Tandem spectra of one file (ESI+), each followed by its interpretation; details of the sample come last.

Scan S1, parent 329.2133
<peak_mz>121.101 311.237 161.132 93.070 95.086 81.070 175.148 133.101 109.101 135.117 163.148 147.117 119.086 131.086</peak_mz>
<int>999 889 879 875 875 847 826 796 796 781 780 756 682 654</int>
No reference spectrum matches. No confident formula. Fragments with one fitting formula: 163.148 C12H19+, 135.117 C10H15+, 121.101 C9H13+, 119.086 C9H11+, 109.101 C8H13+, 95.086 C7H11+, 93.070 C7H9+, 81.070 C6H9+. Elutes at 23.5 min.

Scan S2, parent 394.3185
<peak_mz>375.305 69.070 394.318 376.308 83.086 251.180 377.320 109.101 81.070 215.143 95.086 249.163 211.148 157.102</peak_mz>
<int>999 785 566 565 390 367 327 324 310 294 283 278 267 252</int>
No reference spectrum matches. No confident formula. Neutral losses: H2O to 376.308. Fragments with one fitting formula: 157.102 C12H13+, 109.101 C8H13+, 95.086 C7H11+, 83.086 C6H11+, 81.070 C6H9+, 69.070 C5H9+. Elutes at 23.5 min.

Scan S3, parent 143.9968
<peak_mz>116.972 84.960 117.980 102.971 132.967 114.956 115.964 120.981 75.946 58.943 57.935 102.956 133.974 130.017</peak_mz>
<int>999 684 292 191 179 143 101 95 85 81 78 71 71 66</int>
Reads as inorganic or metal-containing ion. Elutes at 23.6 min.

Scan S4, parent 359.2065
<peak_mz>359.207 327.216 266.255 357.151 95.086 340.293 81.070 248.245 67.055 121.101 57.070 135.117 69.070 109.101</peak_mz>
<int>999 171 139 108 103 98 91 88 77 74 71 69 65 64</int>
Tentative composition C18H31O7+. This spectrum alone may not be enough to confirm it. Elutes at 23.6 min.

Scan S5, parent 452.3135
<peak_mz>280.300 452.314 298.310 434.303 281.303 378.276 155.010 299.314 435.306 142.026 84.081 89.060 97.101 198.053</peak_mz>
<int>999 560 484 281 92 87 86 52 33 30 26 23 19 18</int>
Tentatively the lipid LPE O-17:1 (C22H46NO6P, [M+H]+). Elutes at 23.6 min.
Peak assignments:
  452.314 precursor
  434.303 C22H45NO5P+
  378.276 C19H41NO4P+
  298.310 C19H40NO+
  280.300 C19H38N+
  155.010 C3H8O5P+

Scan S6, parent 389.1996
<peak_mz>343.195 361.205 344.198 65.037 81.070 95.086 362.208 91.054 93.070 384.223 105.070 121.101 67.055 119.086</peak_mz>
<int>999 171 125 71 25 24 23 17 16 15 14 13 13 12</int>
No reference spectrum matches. Ranked ion formulas (unconfirmed): C19H33O6S+ (score 0.21, explains 75%). Neutral losses: CO to 361.205, CH2O2 to 343.195. Elutes at 23.6 min.

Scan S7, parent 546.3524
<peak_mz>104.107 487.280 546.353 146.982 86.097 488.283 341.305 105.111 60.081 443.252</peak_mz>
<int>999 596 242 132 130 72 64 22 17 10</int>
Likely formula C26H54NO7P ([M+Na]+, ion C26H54NNaO7P+). Class: Glycerophospholipids. Elutes at 23.6 min.
Peak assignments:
  546.353 precursor
  487.280 C23H45NaO7P+
  341.305 C21H41O3+
  146.982 C2H5NaO4P+
  104.107 C5H14NO+
  86.097 C5H12N+

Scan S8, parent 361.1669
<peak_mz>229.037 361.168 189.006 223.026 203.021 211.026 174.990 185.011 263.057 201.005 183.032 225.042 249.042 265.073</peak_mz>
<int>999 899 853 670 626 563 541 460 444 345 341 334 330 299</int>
Reads as metal adduct ion. Elutes at 23.6 min.

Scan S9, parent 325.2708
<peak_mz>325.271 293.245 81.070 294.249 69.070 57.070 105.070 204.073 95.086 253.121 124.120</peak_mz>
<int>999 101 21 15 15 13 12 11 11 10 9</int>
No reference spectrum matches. No confident formula. Neutral losses: CH4O to 293.245. Fragments with one fitting formula: 105.070 C8H9+, 95.086 C7H11+, 81.070 C6H9+, 69.070 C5H9+, 57.070 C4H9+. Elutes at 23.6 min.

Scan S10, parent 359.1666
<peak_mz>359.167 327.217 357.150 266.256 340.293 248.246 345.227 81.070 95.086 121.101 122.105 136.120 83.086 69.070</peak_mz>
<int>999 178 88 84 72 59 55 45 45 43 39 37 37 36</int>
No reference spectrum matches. No confident formula. Fragments with one fitting formula: 121.101 C9H13+, 95.086 C7H11+, 83.086 C6H11+, 81.070 C6H9+, 69.070 C5H9+. Elutes at 23.6 min.

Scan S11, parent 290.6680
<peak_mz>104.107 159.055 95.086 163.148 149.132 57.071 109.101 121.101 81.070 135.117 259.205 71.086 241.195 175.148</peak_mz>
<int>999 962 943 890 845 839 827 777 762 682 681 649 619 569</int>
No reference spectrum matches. No confident formula. Fragments with one fitting formula: 81.070 C6H9+, 71.086 C5H11+, 57.071 C4H9+. Elutes at 23.6 min.

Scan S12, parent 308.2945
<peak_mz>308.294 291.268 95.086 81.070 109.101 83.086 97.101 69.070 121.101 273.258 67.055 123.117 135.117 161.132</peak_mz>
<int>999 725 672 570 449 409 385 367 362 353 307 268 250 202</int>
Tentatively the lipid FA 20:2 amide (C20H37NO, [M+H]+). Elutes at 23.6 min.
Peak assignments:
  308.294 precursor
  291.268 C20H35O+
  273.258 C20H33+
  161.132 C12H17+
  135.117 C10H15+
  123.117 C9H15+
  121.101 C9H13+
  109.101 C8H13+
  97.101 C7H13+
  95.086 C7H11+
  83.086 C6H11+
  81.070 C6H9+
  69.070 C5H9+
  67.055 C5H7+

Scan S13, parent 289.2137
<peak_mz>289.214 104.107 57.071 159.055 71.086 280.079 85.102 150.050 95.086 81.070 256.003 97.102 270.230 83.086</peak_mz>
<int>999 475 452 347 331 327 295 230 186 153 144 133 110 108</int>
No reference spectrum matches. No confident formula. Fragments with one fitting formula: 104.107 C5H14NO+, 97.102 C7H13+, 95.086 C7H11+, 85.102 C6H13+, 83.086 C6H11+, 81.070 C6H9+, 71.086 C5H11+, 57.071 C4H9+. Often a marker: 104.107 (choline); isomers are possible. Elutes at 23.7 min.

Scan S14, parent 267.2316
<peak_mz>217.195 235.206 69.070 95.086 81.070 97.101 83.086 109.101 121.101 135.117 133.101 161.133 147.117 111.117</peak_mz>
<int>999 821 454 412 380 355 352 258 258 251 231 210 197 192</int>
The ion is C17H31O2+. Elutes at 23.7 min.
Peak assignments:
  235.206 C16H27O+
  217.195 C16H25+
  135.117 C10H15+
  133.101 C10H13+
  121.101 C9H13+
  111.117 C8H15+
  109.101 C8H13+
  97.101 C7H13+
  95.086 C7H11+
  83.086 C6H11+
  81.070 C6H9+
  69.070 C5H9+

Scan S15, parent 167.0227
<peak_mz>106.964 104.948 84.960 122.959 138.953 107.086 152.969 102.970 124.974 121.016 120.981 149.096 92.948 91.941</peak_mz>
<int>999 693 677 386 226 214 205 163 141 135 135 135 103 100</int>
Reads as inorganic or metal-containing ion. Elutes at 23.7 min.

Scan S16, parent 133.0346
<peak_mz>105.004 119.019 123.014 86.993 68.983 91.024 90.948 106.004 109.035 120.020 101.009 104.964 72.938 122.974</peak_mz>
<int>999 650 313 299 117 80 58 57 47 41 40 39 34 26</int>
Reads as magnesium adduct ion (MgC3H9O4+). Elutes at 23.7 min.

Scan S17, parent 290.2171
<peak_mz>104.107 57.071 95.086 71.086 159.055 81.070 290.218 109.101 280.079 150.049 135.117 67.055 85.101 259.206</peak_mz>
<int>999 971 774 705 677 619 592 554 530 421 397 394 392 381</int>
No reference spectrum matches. No confident formula. Fragments with one fitting formula: 85.101 C6H13+, 81.070 C6H9+, 71.086 C5H11+, 67.055 C5H7+, 57.071 C4H9+. Elutes at 23.7 min.

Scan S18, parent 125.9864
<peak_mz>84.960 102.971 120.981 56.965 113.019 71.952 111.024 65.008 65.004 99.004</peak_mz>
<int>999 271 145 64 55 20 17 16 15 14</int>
Reads as calcium adduct ion (CaC3H4NO2+). Elutes at 23.7 min.

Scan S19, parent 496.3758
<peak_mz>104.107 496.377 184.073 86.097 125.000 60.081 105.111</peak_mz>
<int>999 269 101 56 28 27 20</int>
Likely the lipid LPC O-17:0 (C25H54NO6P, [M+H]+). Elutes at 23.7 min.
Peak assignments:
  496.377 precursor
  184.073 C5H15NO4P+
  104.107 C5H14NO+
  86.097 C5H12N+

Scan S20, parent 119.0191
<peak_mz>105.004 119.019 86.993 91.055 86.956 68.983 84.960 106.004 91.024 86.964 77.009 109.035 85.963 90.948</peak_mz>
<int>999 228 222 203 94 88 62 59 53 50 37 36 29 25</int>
Reads as magnesium adduct ion (MgC2H7O4+). Elutes at 23.7 min.

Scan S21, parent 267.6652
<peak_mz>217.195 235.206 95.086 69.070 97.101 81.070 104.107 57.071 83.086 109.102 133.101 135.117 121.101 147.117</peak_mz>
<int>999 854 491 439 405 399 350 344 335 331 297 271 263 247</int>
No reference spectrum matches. No confident formula. Fragments with one fitting formula: 57.071 C4H9+. Elutes at 23.7 min.

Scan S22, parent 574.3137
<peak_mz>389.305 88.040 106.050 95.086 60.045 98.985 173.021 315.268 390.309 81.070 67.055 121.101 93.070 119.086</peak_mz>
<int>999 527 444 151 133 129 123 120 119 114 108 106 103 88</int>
Tentatively the lipid LPS 22:4 (C28H48NO9P, [M+H]+). Elutes at 23.7 min.
Peak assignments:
  389.305 C25H41O3+
  315.268 C22H35O+
  173.021 C3H10O6P+
  121.101 C9H13+
  119.086 C9H11+
  106.050 C3H8NO3+
  98.985 H4O4P+
  95.086 C7H11+
  93.070 C7H9+
  88.040 C3H6NO2+
  81.070 C6H9+
  67.055 C5H7+
  60.045 C2H6NO+

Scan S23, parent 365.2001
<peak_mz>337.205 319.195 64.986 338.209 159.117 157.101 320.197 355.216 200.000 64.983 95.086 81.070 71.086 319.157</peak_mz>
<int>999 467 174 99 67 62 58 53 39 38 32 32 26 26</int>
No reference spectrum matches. Ranked ion formulas (unconfirmed): C17H33O6S+ (score 0.10, explains 70%). Neutral losses: CO to 337.205, CH2O2 to 319.195. Fragments with one fitting formula: 159.117 C12H15+, 157.101 C12H13+. Elutes at 23.7 min.

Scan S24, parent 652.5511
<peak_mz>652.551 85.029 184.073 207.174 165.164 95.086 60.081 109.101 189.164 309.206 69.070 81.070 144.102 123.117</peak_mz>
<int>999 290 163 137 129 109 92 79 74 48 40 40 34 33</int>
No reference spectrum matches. No confident formula. Fragments with one fitting formula: 165.164 C12H21+, 123.117 C9H15+, 109.101 C8H13+, 95.086 C7H11+, 85.029 C4H5O2+, 81.070 C6H9+, 69.070 C5H9+, 60.081 C3H10N+. Often a marker: 85.029 (the acylcarnitine marker); isomers are possible. Elutes at 23.7 min.

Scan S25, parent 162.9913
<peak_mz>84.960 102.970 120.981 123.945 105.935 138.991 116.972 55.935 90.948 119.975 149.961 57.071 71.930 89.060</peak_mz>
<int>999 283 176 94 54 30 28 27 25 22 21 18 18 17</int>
Reads as inorganic or metal-containing ion. Elutes at 23.8 min.

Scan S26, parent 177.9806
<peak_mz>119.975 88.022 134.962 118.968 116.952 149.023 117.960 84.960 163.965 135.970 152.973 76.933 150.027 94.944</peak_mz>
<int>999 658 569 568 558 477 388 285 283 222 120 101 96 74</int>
Reads as inorganic or metal-containing ion. Elutes at 23.8 min.

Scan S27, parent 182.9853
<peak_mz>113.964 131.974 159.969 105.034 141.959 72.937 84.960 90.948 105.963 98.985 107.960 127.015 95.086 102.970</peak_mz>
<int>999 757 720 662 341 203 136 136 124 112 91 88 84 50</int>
Reads as inorganic or metal-containing ion. Elutes at 23.8 min.

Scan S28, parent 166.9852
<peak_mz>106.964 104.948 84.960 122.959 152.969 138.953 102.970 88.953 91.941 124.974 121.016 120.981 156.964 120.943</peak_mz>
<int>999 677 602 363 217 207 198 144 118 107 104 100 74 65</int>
Reads as inorganic or metal-containing ion. Elutes at 23.8 min.

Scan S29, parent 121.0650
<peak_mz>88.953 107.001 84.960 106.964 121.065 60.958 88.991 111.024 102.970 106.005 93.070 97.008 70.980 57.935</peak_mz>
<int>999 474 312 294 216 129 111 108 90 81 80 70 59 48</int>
Tentative composition C8H9O+. May be an in-source fragment. Much of the strong signal is not assigned to this ion. Elutes at 23.8 min.

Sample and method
Organism: Pavona decussata
Instrument: ThermoTM Q-ExactiveTM mass spectrometer
Preparation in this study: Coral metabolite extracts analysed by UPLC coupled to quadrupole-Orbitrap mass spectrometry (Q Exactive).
Material: coral
Data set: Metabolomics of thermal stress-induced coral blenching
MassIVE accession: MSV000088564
